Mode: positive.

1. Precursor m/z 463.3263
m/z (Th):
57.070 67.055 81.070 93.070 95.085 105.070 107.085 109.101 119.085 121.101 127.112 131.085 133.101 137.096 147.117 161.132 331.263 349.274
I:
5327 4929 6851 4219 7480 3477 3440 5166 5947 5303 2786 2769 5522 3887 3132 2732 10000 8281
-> Best ion formula, uncertain: C24H47O8+. Another ion of the same compound would help confirm this. Estimated probability 0.76. tR 3.3 min.
Fragment ions: 349.274 C22H37O3+; 331.263 C22H35O2+; 161.132 C12H17+; 147.117 C11H15+; 137.096 C9H13O+; 133.101 C10H13+; 131.085 C10H11+; 127.112 C8H15O+; 121.101 C9H13+; 119.085 C9H11+; 109.101 C8H13+; 107.085 C8H11+; 105.070 C8H9+; 95.085 C7H11+; 93.070 C7H9+; 81.070 C6H9+; 67.055 C5H7+; 57.070 C4H9+

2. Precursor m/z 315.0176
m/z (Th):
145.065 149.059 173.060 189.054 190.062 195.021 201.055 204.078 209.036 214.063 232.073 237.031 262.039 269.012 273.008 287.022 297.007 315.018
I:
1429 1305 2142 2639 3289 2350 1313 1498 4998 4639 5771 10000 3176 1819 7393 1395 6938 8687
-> Best ion formula, uncertain: C14H13Cl2O4+. Estimated probability 0.70. tR 3.3 min.
Fragment ions: 315.018 C14H13Cl2O4+ (precursor); 297.007 C14H11Cl2O3+; 287.022 C13H13Cl2O3+; 273.008 C12H11Cl2O3+; 269.012 C13H11Cl2O2+; 262.039 C14H11ClO3+•; 237.031 C12H10ClO3+; 232.073 C13H12O4+•; 214.063 C13H10O3+•; 209.036 C11H10ClO2+; 204.078 C12H12O3+•; 201.055 C12H9O3+; 195.021 C10H8ClO2+; 190.062 C11H10O3+•; 189.054 C11H9O3+; 173.060 C11H9O2+; 149.059 C9H9O2+; 145.065 C10H9O+

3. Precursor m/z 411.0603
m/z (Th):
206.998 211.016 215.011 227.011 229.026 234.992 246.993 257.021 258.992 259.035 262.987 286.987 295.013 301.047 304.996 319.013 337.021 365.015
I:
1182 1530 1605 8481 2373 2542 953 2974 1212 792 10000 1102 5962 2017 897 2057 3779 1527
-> Likely metal adduct ion. Estimated probability 0.56. tR 3.4 min.

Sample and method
Source given for the study: environmental samples
Acquired on: Q Exactive
Preparation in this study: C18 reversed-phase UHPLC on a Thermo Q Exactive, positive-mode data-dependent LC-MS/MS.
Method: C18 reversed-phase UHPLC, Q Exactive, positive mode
Dataset: EMP 500 Metabolomics
Tags: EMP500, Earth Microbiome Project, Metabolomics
